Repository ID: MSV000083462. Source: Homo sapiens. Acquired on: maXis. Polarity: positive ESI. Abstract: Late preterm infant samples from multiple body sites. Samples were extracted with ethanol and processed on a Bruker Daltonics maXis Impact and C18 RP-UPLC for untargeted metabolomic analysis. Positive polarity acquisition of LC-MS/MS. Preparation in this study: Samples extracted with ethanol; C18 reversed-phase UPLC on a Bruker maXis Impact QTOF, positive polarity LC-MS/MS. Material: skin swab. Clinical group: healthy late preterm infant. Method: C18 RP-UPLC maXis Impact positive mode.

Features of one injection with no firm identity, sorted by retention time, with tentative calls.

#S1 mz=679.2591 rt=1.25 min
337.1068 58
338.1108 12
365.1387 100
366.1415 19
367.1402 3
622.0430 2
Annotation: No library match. Tentative formulas, best first: C33H43O15+, score 0.31.

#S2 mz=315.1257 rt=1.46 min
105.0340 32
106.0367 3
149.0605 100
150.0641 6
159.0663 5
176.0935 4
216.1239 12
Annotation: Likely Diethylene glycol dibenzoate, O=C(OCCOCCOC(=O)c1ccccc1)c1ccccc1 or a close isomer (C18H18O5, [M+H]+). (p = 0.88).
Chance of each structure for C18H18O5 [M+H]+: Diethylene glycol dibenzoate, O=C(OCCOCCOC(=O)c1ccccc1)c1ccccc1 0.48; none of these 0.52
Peak assignments: m/z 159.0663 C7H11O4+; m/z 149.0605 C9H9O2+; m/z 105.0340 C7H5O+

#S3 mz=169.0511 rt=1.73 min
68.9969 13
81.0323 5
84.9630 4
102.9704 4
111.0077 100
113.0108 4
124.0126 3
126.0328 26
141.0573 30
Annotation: Tentatively 2,6-Dimethoxyquinone, COC1=CC(=O)C=C(OC)C1=O (C8H8O4, [M+H]+). Likely class: Organooxygen compounds. (p = 0.60).
Chance of each structure for C8H8O4 [M+H]+: 2,6-Dimethoxyquinone, COC1=CC(=O)C=C(OC)C1=O 0.60; 2,5-Dimethoxy-1,4-benzoquinone, COC1=CC(=O)C(OC)=CC1=O 0.14; 4,5-dimethoxycyclohexa-3,5-diene-1,2-dione, COC1=CC(=O)C(=O)C=C1OC 0.05; 3,5-dimethoxycyclohexa-3,5-diene-1,2-dione, COC1=CC(=O)C(=O)C(OC)=C1 0.04; none of these 0.17
Peak assignments: m/z 111.0077 C5H3O3+ loss of C3H6O; m/z 81.0323 C5H5O+ loss of C3H4O3; m/z 68.9969 C3HO2+

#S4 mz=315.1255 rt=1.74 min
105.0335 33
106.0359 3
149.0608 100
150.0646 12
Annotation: Tentatively Diethylene glycol dibenzoate, O=C(OCCOCCOC(=O)c1ccccc1)c1ccccc1 (C18H18O5, [M+H]+). (p = 0.56).
Chance of each structure for C18H18O5 [M+H]+: Diethylene glycol dibenzoate, O=C(OCCOCCOC(=O)c1ccccc1)c1ccccc1 0.56; none of these 0.44
Peak assignments: m/z 149.0608 C9H9O2+; m/z 105.0335 C7H5O+

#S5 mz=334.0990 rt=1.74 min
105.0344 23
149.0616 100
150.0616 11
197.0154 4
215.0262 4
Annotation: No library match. No formula scored well.

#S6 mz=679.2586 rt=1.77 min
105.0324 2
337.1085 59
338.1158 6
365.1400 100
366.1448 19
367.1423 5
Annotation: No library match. Tentative formulas, best first: C33H43O15+, score 0.39; C31H44NaO15+, score 0.09.

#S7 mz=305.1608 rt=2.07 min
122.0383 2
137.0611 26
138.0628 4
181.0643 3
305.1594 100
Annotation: [M+Na]+ of C12H26O7, probably Hexaethylene glycol, OCCOCCOCCOCCOCCOCCO. Another ion of the same compound would help confirm this. (p = 0.78).
Peak assignments: m/z 305.1594 C12H26NaO7+ (precursor); m/z 137.0611 C8H9O2+

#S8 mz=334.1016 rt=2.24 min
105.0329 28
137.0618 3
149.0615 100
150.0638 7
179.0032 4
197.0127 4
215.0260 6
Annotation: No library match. Tentative formulas, best first: C16H17FN3O2S+, score 0.15.

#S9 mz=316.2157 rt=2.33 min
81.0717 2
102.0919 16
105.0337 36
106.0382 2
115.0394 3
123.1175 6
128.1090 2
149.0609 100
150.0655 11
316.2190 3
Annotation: Likely formula C16H29NO5 ([M+H]+, ion C16H30NO5+). A better scan would help confirm this. (p = 0.79).
Chance of each structure for C16H29NO5 [M+H]+: COC(=O)CCC(=O)OCCN1C(C)(C)CC(O)CC1(C)C 0.09; CC1(C)CC(OC(=O)CCCC(=O)O)CC(C)(C)N1CCO (in silico) 0.03; none of these 0.88
Peak assignments: m/z 149.0609 C9H9O2+; m/z 123.1175 C9H15+; m/z 105.0337 C7H5O+; m/z 102.0919 C5H12NO+

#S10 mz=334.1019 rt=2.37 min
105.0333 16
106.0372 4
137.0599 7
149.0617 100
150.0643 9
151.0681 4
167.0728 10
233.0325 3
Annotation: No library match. Tentative formulas, best first: C15H16N3O6+, score 0.10.

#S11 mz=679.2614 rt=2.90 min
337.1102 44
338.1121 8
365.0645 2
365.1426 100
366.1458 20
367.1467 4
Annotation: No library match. Tentative formulas, best first: C33H43O15+, score 0.39.

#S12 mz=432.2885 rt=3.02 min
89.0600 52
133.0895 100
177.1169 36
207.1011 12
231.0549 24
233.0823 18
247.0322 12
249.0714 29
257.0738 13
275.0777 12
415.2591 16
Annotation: Ion formula probably C24H38N3O4+. A better scan would help confirm this. (p = 0.74).
Peak assignments: m/z 415.2591 C24H35N2O4+ loss of NH3; m/z 233.0823 C13H13O4+; m/z 207.1011 C12H15O3+

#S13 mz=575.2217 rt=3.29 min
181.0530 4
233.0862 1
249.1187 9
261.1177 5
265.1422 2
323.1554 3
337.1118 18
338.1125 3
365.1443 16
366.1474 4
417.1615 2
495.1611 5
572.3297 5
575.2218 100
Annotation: Ion formula probably C31H36NaO9+. A better scan would help confirm this.

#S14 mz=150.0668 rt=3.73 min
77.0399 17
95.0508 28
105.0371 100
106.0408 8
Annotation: Likely formula C7H7N3O ([M+H]+, ion C7H8N3O+). Much of the strong signal is not assigned to this ion.

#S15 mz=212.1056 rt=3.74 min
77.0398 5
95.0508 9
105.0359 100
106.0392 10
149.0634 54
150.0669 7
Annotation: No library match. Tentative formulas, best first: C6H18N3O3S+, score 0.46.

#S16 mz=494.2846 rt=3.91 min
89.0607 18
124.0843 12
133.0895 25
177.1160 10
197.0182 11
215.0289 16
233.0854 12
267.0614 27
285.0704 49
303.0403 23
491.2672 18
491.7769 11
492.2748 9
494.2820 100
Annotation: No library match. No formula scored well. By mass alone: 89.0607 C4H9O2+. Often a marker: 89.0607 (polyethylene glycol unit); isomers are possible.

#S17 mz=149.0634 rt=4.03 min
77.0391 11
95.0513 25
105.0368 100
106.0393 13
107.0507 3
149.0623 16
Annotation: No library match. Tentative formulas, best first: C6H13O2S+, score 0.24.

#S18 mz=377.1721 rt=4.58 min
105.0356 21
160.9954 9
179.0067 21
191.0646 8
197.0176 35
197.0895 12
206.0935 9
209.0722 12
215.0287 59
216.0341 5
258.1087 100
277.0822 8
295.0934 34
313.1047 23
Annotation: Ion formula probably C19H30KO5+. Another ion of the same compound would help confirm this. Much of the strong signal is not assigned to this ion.

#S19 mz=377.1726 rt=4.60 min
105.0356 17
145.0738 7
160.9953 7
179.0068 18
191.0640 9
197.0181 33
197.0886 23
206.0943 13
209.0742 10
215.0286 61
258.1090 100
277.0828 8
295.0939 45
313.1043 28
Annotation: Ion formula probably C19H30KO5+. Another ion of the same compound would help confirm this. Much of the strong signal is not assigned to this ion.

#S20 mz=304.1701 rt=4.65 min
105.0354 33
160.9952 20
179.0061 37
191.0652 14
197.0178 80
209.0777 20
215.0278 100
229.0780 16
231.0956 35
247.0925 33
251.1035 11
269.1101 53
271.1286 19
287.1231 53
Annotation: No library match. No formula scored well.

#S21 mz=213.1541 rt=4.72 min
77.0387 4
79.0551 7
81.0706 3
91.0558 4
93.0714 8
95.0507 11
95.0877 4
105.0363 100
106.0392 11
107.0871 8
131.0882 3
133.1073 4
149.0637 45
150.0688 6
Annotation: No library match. No formula scored well.

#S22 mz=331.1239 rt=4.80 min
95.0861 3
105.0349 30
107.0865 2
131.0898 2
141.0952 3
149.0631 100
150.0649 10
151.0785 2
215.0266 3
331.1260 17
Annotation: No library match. Tentative formulas, best first: C16H19N4O2S+, score 0.19.

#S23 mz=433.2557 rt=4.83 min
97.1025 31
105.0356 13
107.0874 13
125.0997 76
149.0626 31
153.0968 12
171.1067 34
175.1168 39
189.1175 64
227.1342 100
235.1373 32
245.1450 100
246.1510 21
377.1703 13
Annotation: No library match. No formula scored well. By mass alone: 107.0874 C8H11+, 97.1025 C7H13+.

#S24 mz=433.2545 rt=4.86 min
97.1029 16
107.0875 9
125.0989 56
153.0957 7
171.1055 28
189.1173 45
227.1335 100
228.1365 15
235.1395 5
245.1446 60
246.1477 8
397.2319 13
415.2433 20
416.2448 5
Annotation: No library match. No formula scored well. Neutral losses: H2O to 415.2433, 2 H2O to 397.2319. By mass alone: 107.0875 C8H11+, 97.1029 C7H13+.

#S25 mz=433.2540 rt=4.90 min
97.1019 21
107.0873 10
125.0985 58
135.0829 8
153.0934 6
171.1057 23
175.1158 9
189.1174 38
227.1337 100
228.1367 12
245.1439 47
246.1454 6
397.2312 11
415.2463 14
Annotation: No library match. No formula scored well. Neutral losses: H2O to 415.2463, 2 H2O to 397.2312. By mass alone: 107.0873 C8H11+, 97.1019 C7H13+.

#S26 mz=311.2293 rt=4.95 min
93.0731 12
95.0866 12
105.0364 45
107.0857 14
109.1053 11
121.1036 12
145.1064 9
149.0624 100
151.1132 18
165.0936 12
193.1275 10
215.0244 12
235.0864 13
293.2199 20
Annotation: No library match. No formula scored well. Neutral losses: H2O to 293.2199. By mass alone: 95.0866 C7H11+.

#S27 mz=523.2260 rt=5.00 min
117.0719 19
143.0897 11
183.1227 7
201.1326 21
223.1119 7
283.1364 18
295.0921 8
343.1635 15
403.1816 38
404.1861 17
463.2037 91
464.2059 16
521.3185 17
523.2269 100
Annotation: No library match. No formula scored well. Neutral losses: C2H4O2 to 463.2037, C6H12O6 to 343.1635.

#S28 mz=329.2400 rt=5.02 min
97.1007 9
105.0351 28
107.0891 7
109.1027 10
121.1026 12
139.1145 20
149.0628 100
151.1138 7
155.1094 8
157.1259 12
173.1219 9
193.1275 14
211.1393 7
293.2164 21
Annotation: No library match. No formula scored well. Neutral losses: 2 H2O to 293.2164. By mass alone: 151.1138 C10H15O+, 121.1026 C9H13+, 109.1027 C8H13+, 97.1007 C7H13+.

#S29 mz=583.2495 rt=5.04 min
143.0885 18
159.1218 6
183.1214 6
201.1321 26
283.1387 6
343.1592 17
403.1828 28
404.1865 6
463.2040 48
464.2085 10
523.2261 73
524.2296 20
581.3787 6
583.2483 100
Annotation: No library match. No formula scored well. Neutral losses: C2H4O2 to 523.2261, C6H12O6 to 403.1828.
